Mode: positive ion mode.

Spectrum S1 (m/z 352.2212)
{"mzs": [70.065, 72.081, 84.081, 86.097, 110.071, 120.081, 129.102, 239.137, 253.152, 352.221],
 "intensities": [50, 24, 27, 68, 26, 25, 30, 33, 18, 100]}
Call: C16H31N3NaO4+; most likely C16H31N3O4 as [M+Na]+. No structure assigned. (p = 0.74). Retention time: 2.5 min.
Structure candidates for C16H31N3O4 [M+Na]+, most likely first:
- Val-Val-Ile, CCC(C)C(NC(=O)C(NC(=O)C(N)C(C)C)C(C)C)C(=O)O (10%)
- Val-Val-Leu, CC(C)CC(NC(=O)C(NC(=O)C(N)C(C)C)C(C)C)C(=O)O (3%)
- none of these (87%)
Assigned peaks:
- 352.221 = C16H31N3NaO4+ precursor
- 253.152 = C11H22N2NaO3+ (loss of C5H9NO)
- 239.137 = C10H20N2NaO3+
- 120.081 = C8H10N+
- 110.071 = C5H8N3+
- 86.097 = C5H12N+
- 84.081 = C5H10N+
- 72.081 = C4H10N+
- 70.065 = C4H8N+

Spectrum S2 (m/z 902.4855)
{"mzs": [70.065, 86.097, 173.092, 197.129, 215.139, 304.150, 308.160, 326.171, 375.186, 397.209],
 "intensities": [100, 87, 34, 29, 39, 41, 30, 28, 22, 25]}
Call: Ion formula probably C39H68N9O15+. (p = 0.66). Retention time: 2.8 min.
Assigned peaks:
- 308.160 = C15H22N3O4+
- 304.150 = C12H22N3O6+
- 215.139 = C10H19N2O3+
- 197.129 = C10H17N2O2+
- 173.092 = C7H13N2O3+
- 86.097 = C5H12N+
- 70.065 = C4H8N+

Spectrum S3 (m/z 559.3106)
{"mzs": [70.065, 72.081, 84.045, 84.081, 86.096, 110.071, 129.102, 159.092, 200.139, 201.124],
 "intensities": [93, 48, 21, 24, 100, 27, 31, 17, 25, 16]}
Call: Ion formula probably C24H43N6O9+. Another ion of the same compound would help confirm this. (p = 0.72). Retention time: 2.7 min.
Assigned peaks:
- 201.124 = C9H17N2O3+
- 200.139 = C9H18N3O2+
- 159.092 = C10H11N2+
- 110.071 = C5H8N3+
- 86.096 = C5H12N+
- 84.081 = C5H10N+
- 84.045 = C4H6NO+
- 72.081 = C4H10N+
- 70.065 = C4H8N+

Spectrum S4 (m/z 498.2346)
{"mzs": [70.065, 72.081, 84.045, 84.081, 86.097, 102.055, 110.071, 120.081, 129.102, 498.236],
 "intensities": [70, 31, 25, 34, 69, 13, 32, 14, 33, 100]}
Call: Small ions: 120.081 C8H10N+, 110.071 C5H8N3+, 102.055 C4H8NO2+, 86.097 C5H12N+, 84.081 C5H10N+, 84.045 C4H6NO+, 72.081 C4H10N+, 70.065 C4H8N+. Commonly read as 120.081 (phenylalanine immonium), 110.071 (histidine immonium), 86.097 (leucine or isoleucine immonium), though other structures fit. Candidate ion formulas, none certain: C25H32N5O6+ 0.23. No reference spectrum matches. Retention time: 2.6 min.

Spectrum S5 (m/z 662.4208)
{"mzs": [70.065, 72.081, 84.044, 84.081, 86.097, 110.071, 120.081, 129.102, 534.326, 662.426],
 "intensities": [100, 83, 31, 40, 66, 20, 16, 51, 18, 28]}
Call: Ion formula probably C31H57N7NaO7+. (p = 0.68). Retention time: 2.6 min.
Assigned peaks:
- 662.426 = C31H57N7NaO7+ precursor
- 534.326 = C25H45N5NaO6+
- 120.081 = C8H10N+
- 110.071 = C5H8N3+
- 86.097 = C5H12N+
- 84.081 = C5H10N+
- 84.044 = C4H6NO+
- 72.081 = C4H10N+
- 70.065 = C4H8N+

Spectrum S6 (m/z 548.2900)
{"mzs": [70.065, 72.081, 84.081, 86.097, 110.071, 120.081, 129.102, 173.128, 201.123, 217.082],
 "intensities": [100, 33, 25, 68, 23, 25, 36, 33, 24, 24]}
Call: C23H42N5O10+; most likely C23H41N5O10 as [M+H]+. No structure assigned. (p = 0.90). Retention time: 2.7 min.
Assigned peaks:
- 217.082 = C8H13N2O5+
- 201.123 = C9H17N2O3+
- 173.128 = C8H17N2O2+
- 120.081 = C8H10N+
- 110.071 = C5H8N3+
- 86.097 = C5H12N+
- 84.081 = C5H10N+
- 72.081 = C4H10N+
- 70.065 = C4H8N+

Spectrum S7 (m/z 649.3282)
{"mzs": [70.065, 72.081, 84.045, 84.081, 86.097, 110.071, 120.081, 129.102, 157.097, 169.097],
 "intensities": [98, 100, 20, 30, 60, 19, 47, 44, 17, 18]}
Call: C29H45N8O9+; most likely C29H44N8O9 as [M+H]+. No structure assigned. (p = 0.82). Retention time: 2.7 min.
Assigned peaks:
- 169.097 = C8H13N2O2+
- 157.097 = C7H13N2O2+
- 120.081 = C8H10N+
- 110.071 = C5H8N3+
- 86.097 = C5H12N+
- 84.081 = C5H10N+
- 84.045 = C4H6NO+
- 72.081 = C4H10N+
- 70.065 = C4H8N+

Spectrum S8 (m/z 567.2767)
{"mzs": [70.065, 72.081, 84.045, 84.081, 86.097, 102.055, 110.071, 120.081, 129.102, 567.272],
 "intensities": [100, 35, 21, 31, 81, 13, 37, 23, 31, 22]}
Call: Ion formula probably C25H39N6O9+. Another ion of the same compound would help confirm this. (p = 0.63). Retention time: 2.6 min.
Assigned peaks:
- 567.272 = C25H39N6O9+ precursor
- 120.081 = C8H10N+
- 110.071 = C5H8N3+
- 102.055 = C4H8NO2+
- 86.097 = C5H12N+
- 84.081 = C5H10N+
- 84.045 = C4H6NO+
- 72.081 = C4H10N+
- 70.065 = C4H8N+

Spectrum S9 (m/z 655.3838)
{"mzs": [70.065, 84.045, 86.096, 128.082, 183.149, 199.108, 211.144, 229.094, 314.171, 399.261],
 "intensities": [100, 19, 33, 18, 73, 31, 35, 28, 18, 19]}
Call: Small ions: 128.082 C5H10N3O+, 86.096 C5H12N+, 84.045 C4H6NO+, 70.065 C4H8N+. Commonly read as 84.045 (glutamate or glutamine fragment), 70.065 (proline immonium), though other structures fit. No confident formula. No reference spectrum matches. Retention time: 2.5 min.

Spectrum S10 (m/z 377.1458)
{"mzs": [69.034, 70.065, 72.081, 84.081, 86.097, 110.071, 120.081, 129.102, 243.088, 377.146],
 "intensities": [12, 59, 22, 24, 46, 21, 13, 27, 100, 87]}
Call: [M+H]+ of C17H20N4O6, probably Riboflavin, Cc1cc2nc3c(=O)[nH]c(=O)nc-3n(CC(O)C(O)C(O)CO)c2cc1C. (p = 0.88). Retention time: 2.4 min.
Structure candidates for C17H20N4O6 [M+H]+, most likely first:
- Riboflavin, Cc1cc2nc3c(=O)[nH]c(=O)nc-3n(CC(O)C(O)C(O)CO)c2cc1C (88%)
- none of these (12%)
Assigned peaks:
- 377.146 = C17H21N4O6+ precursor
- 243.088 = C12H11N4O2+ (piece *n1c2nc(=O)[nH]c(=O)c-2nc2cc(C)c(C)cc21)
- 120.081 = C8H10N+
- 110.071 = C5H8N3+
- 86.097 = C5H12N+
- 84.081 = C5H10N+
- 72.081 = C4H10N+
- 70.065 = C4H8N+
- 69.034 = C4H5O+

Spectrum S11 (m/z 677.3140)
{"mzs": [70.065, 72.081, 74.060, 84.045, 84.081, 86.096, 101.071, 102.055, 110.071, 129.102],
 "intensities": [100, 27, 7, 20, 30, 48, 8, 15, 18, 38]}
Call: Ion formula probably C29H46N6NaO11+. Another ion of the same compound would help confirm this. (p = 0.62). Retention time: 2.5 min.
Assigned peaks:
- 110.071 = C5H8N3+
- 102.055 = C4H8NO2+
- 101.071 = C4H9N2O+
- 86.096 = C5H12N+
- 84.081 = C5H10N+
- 84.045 = C4H6NO+
- 74.060 = C3H8NO+
- 72.081 = C4H10N+
- 70.065 = C4H8N+

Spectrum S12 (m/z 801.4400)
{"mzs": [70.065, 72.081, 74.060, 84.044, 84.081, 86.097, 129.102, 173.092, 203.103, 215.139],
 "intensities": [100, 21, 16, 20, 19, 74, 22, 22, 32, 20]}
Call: Small ions: 173.092 C7H13N2O3+, 86.097 C5H12N+, 84.081 C5H10N+, 84.044 C4H6NO+, 74.060 C3H8NO+, 72.081 C4H10N+, 70.065 C4H8N+. Commonly read as 86.097 (leucine or isoleucine immonium), 84.081 (lysine or pipecolate immonium), 84.044 (glutamate or glutamine fragment), though other structures fit. No confident formula. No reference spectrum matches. Retention time: 2.7 min.

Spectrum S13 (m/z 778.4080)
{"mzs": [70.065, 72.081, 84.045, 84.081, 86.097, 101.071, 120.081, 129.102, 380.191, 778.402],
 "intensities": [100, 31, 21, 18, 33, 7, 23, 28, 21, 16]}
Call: Small ions: 120.081 C8H10N+, 101.071 C4H9N2O+, 86.097 C5H12N+, 84.081 C5H10N+, 84.045 C4H6NO+, 72.081 C4H10N+, 70.065 C4H8N+. Commonly read as 120.081 (phenylalanine immonium), 86.097 (leucine or isoleucine immonium), 84.081 (lysine or pipecolate immonium), though other structures fit. No confident formula. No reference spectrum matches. Retention time: 2.8 min.

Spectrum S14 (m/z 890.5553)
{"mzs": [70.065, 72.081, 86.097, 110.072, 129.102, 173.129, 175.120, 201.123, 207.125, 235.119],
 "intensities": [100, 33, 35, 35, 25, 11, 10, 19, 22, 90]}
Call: Ion formula probably C41H72N13O9+. (p = 0.81). Retention time: 2.7 min.
Assigned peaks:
- 235.119 = C11H15N4O2+
- 207.125 = C10H15N4O+
- 201.123 = C9H17N2O3+
- 175.120 = C6H15N4O2+
- 173.129 = C8H17N2O2+
- 110.072 = C5H8N3+
- 86.097 = C5H12N+
- 72.081 = C4H10N+
- 70.065 = C4H8N+

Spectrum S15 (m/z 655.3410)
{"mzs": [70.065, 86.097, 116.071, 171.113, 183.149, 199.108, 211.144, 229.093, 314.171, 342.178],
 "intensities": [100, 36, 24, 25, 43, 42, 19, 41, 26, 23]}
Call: C28H47N8O10+; most likely C28H46N8O10 as [M+H]+. No structure assigned. (p = 0.73). Retention time: 2.5 min.
Assigned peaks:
- 342.178 = C14H24N5O5+
- 314.171 = C14H24N3O5+
- 229.093 = C8H13N4O4+
- 211.144 = C11H19N2O2+
- 199.108 = C9H15N2O3+
- 183.149 = C10H19N2O+
- 171.113 = C8H15N2O2+
- 116.071 = C5H10NO2+
- 86.097 = C5H12N+
- 70.065 = C4H8N+

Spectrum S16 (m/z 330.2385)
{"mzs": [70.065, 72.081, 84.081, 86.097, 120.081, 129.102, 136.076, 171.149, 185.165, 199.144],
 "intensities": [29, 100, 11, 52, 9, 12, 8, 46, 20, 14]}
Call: C16H32N3O4+; most likely C16H31N3O4 as [M+H]+. No structure assigned. (p = 1.00). Retention time: 2.5 min.
Structure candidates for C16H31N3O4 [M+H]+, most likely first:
- Val-Val-Ile, CCC(C)C(NC(=O)C(NC(=O)C(N)C(C)C)C(C)C)C(=O)O (11%)
- none of these (89%)
Assigned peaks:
- 199.144 = C10H19N2O2+
- 185.165 = C10H21N2O+
- 171.149 = C9H19N2O+
- 136.076 = C8H10NO+
- 120.081 = C8H10N+
- 86.097 = C5H12N+
- 84.081 = C5H10N+
- 72.081 = C4H10N+
- 70.065 = C4H8N+

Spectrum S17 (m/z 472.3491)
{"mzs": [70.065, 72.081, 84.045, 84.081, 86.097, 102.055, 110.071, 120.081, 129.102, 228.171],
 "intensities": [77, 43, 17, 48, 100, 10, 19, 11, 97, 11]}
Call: Ion formula probably C23H46N5O5+. (p = 0.71). Retention time: 2.7 min.
Assigned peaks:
- 228.171 = C11H22N3O2+
- 120.081 = C8H10N+
- 110.071 = C5H8N3+
- 102.055 = C4H8NO2+
- 86.097 = C5H12N+
- 84.081 = C5H10N+
- 84.045 = C4H6NO+
- 72.081 = C4H10N+
- 70.065 = C4H8N+

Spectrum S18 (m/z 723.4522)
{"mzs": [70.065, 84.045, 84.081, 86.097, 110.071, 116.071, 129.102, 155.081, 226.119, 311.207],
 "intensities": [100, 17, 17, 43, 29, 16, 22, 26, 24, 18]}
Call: Ion formula probably C33H59N10O8+. (p = 0.67). Retention time: 2.5 min.
Assigned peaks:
- 226.119 = C10H16N3O3+
- 155.081 = C7H11N2O2+
- 116.071 = C5H10NO2+
- 110.071 = C5H8N3+
- 86.097 = C5H12N+
- 84.081 = C5H10N+
- 84.045 = C4H6NO+
- 70.065 = C4H8N+

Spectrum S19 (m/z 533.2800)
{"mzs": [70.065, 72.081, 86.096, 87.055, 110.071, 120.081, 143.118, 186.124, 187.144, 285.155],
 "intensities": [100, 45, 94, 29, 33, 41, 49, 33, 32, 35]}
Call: Small ions: 143.118 C7H15N2O+, 120.081 C8H10N+, 110.071 C5H8N3+, 87.055 C3H7N2O+, 86.096 C5H12N+, 72.081 C4H10N+, 70.065 C4H8N+. Commonly read as 120.081 (phenylalanine immonium), 110.071 (histidine immonium), 86.096 (leucine or isoleucine immonium), though other structures fit. No confident formula. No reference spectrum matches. Retention time: 2.7 min.

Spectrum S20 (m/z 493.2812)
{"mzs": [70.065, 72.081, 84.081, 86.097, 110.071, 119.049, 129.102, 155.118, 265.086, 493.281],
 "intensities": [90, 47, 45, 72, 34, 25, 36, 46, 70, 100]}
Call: Ion formula probably C28H37N4O4+. (p = 0.50). Retention time: 2.5 min.
Structure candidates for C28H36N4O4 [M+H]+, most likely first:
- O=C1C2c3cc(ccc3OC2c2ccc(O)cc2)C2CC(O)=NCCCN1CCCCNCCCN2 (21%)
- none of these (79%)
Assigned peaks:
- 493.281 = C28H37N4O4+ precursor
- 265.086 = C17H13O3+
- 155.118 = C8H15N2O+
- 119.049 = C8H7O+
- 110.071 = C5H8N3+
- 86.097 = C5H12N+
- 84.081 = C5H10N+
- 72.081 = C4H10N+
- 70.065 = C4H8N+

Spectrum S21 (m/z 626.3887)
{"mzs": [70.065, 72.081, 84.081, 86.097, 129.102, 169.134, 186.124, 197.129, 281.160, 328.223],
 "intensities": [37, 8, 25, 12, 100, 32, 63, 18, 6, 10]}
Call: Ion formula probably C29H52N7O8+. (p = 0.75). Retention time: 2.7 min.
Assigned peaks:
- 328.223 = C16H30N3O4+
- 197.129 = C10H17N2O2+
- 186.124 = C8H16N3O2+
- 169.134 = C9H17N2O+
- 86.097 = C5H12N+
- 84.081 = C5H10N+
- 72.081 = C4H10N+
- 70.065 = C4H8N+

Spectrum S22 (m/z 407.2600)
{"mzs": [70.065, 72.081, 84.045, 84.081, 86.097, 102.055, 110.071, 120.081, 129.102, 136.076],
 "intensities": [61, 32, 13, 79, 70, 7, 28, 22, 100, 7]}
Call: Small ions: 136.076 C8H10NO+, 120.081 C8H10N+, 110.071 C5H8N3+, 102.055 C4H8NO2+, 86.097 C5H12N+, 84.081 C5H10N+, 84.045 C4H6NO+, 72.081 C4H10N+, 70.065 C4H8N+. Commonly read as 120.081 (phenylalanine immonium), 110.071 (histidine immonium), 86.097 (leucine or isoleucine immonium), though other structures fit. No confident formula. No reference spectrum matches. Retention time: 2.5 min.

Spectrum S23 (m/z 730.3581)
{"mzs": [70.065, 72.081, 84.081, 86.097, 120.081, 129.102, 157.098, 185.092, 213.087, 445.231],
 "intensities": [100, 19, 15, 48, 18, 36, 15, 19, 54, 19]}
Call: Small ions: 157.098 C7H13N2O2+, 120.081 C8H10N+, 86.097 C5H12N+, 84.081 C5H10N+, 72.081 C4H10N+, 70.065 C4H8N+. Commonly read as 120.081 (phenylalanine immonium), 86.097 (leucine or isoleucine immonium), 84.081 (lysine or pipecolate immonium), though other structures fit. No confident formula. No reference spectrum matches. Retention time: 2.5 min.

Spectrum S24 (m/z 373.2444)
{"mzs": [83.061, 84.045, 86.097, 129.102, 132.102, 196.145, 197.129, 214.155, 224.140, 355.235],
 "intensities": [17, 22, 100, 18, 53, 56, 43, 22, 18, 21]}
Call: Tentatively Gln-Leu-Ile, CCC(C)C(NC(=O)C(CC(C)C)NC(=O)C(N)CCC(N)=O)C(=O)O or a related isomer (C17H32N4O5, [M+H]+). (p = 0.52). Retention time: 2.6 min.
Structure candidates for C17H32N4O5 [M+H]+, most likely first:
- Gln-Ile-Leu, CCC(C)C(NC(=O)C(N)CCC(N)=O)C(=O)NC(CC(C)C)C(=O)O (8%)
- Gln-Leu-Ile, CCC(C)C(NC(=O)C(CC(C)C)NC(=O)C(N)CCC(N)=O)C(=O)O (5%)
- Gln-Leu-Leu, CC(C)CC(NC(=O)C(CC(C)C)NC(=O)C(N)CCC(N)=O)C(=O)O (5%)
- none of these (82%)
Assigned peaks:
- 355.235 = C17H31N4O4+ (loss of H2O)
- 224.140 = C11H18N3O2+
- 214.155 = C10H20N3O2+
- 197.129 = C10H17N2O2+
- 196.145 = C10H18N3O+
- 132.102 = C6H14NO2+
- 86.097 = C5H12N+
- 84.045 = C4H6NO+
- 83.061 = C4H7N2+

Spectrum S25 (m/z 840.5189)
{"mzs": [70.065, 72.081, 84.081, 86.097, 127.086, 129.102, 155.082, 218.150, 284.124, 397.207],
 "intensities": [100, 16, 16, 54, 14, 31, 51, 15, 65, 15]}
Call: C39H70N9O11+; most likely C39H69N9O11 as [M+H]+. No structure assigned. (p = 0.74). Retention time: 2.7 min.
Assigned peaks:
- 284.124 = C12H18N3O5+
- 218.150 = C9H20N3O3+
- 155.082 = C7H11N2O2+
- 127.086 = C6H11N2O+
- 86.097 = C5H12N+
- 84.081 = C5H10N+
- 72.081 = C4H10N+
- 70.065 = C4H8N+

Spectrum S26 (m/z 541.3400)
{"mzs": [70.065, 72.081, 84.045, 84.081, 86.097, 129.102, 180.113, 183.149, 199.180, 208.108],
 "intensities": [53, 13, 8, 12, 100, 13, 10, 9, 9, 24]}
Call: Ion formula probably C30H45N4O5+. A better scan would help confirm this. (p = 0.64). Retention time: 2.8 min.
Assigned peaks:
- 208.108 = C10H14N3O2+
- 199.180 = C11H23N2O+
- 183.149 = C10H19N2O+
- 180.113 = C9H14N3O+
- 86.097 = C5H12N+
- 84.081 = C5H10N+
- 84.045 = C4H6NO+
- 72.081 = C4H10N+
- 70.065 = C4H8N+

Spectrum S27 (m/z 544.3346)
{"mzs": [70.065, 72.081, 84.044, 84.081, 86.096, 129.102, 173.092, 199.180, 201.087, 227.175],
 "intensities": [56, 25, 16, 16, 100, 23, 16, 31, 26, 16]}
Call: C25H46N5O8+; most likely C25H45N5O8 as [M+H]+. No structure assigned. (p = 0.89). Retention time: 2.7 min.
Assigned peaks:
- 227.175 = C12H23N2O2+
- 201.087 = C8H13N2O4+
- 199.180 = C11H23N2O+
- 173.092 = C7H13N2O3+
- 86.096 = C5H12N+
- 84.081 = C5H10N+
- 84.044 = C4H6NO+
- 72.081 = C4H10N+
- 70.065 = C4H8N+

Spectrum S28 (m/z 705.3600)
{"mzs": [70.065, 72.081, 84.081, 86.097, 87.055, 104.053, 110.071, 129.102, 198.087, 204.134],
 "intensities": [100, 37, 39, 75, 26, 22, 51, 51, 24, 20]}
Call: Small ions: 110.071 C5H8N3+, 87.055 C3H7N2O+, 86.097 C5H12N+, 84.081 C5H10N+, 72.081 C4H10N+, 70.065 C4H8N+. Commonly read as 110.071 (histidine immonium), 86.097 (leucine or isoleucine immonium), 84.081 (lysine or pipecolate immonium), though other structures fit. No confident formula. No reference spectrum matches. Retention time: 2.5 min.

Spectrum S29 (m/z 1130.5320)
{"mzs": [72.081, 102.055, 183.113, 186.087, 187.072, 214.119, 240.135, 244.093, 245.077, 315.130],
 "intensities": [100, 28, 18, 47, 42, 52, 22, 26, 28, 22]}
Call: Small ions: 102.055 C4H8NO2+, 72.081 C4H10N+. No confident formula. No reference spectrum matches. Retention time: 2.7 min.

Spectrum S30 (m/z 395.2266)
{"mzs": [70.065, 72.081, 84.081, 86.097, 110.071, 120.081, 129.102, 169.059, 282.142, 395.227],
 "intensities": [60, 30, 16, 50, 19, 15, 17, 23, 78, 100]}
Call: Ion formula probably C17H32N4NaO5+. (p = 0.69). Retention time: 2.6 min.
Assigned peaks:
- 395.227 = C17H32N4NaO5+ precursor
- 282.142 = C11H21N3NaO4+
- 169.059 = C5H10N2NaO3+
- 120.081 = C8H10N+
- 110.071 = C5H8N3+
- 86.097 = C5H12N+
- 84.081 = C5H10N+
- 72.081 = C4H10N+
- 70.065 = C4H8N+

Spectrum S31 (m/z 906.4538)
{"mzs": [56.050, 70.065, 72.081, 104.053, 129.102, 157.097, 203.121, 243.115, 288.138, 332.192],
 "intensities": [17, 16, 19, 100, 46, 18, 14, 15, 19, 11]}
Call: Small ions: 157.097 C7H13N2O2+, 72.081 C4H10N+, 70.065 C4H8N+, 56.050 C3H6N+. Commonly read as 70.065 (proline immonium), though other structures fit. No confident formula. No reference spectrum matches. Retention time: 2.4 min.

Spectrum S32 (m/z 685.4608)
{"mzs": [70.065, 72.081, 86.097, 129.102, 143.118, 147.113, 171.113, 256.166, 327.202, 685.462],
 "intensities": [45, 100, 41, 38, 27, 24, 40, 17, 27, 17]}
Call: C32H61N8O8+; most likely C32H60N8O8 as [M+H]+. No structure assigned. (p = 0.82). Retention time: 2.4 min.
Assigned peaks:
- 685.462 = C32H61N8O8+ precursor
- 256.166 = C12H22N3O3+
- 171.113 = C8H15N2O2+
- 147.113 = C6H15N2O2+
- 143.118 = C7H15N2O+
- 86.097 = C5H12N+
- 72.081 = C4H10N+
- 70.065 = C4H8N+

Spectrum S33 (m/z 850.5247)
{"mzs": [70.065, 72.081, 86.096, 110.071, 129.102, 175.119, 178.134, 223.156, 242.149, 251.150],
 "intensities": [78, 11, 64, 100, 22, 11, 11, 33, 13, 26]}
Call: Small ions: 110.071 C5H8N3+, 86.096 C5H12N+, 72.081 C4H10N+, 70.065 C4H8N+. Commonly read as 110.071 (histidine immonium), 86.096 (leucine or isoleucine immonium), 70.065 (proline immonium), though other structures fit. No confident formula. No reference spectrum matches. Retention time: 2.8 min.

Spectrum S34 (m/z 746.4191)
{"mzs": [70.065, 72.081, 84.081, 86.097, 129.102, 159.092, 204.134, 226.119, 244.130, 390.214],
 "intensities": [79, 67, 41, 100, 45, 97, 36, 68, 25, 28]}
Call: C35H56N9O9+; most likely C35H55N9O9 as [M+H]+. No structure assigned. (p = 0.80). Retention time: 2.7 min.
Assigned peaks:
- 226.119 = C10H16N3O3+
- 204.134 = C8H18N3O3+
- 159.092 = C10H11N2+
- 86.097 = C5H12N+
- 84.081 = C5H10N+
- 72.081 = C4H10N+
- 70.065 = C4H8N+

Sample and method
Source: Mus musculus
Mass spectrometer: Q Exactive
Run details: method: reverse phase C18, positive ESI, Q Exactive; material: duodenum; extract: methanol-water (1:1)
Title: ABX 3D Mouse Plates 1-16
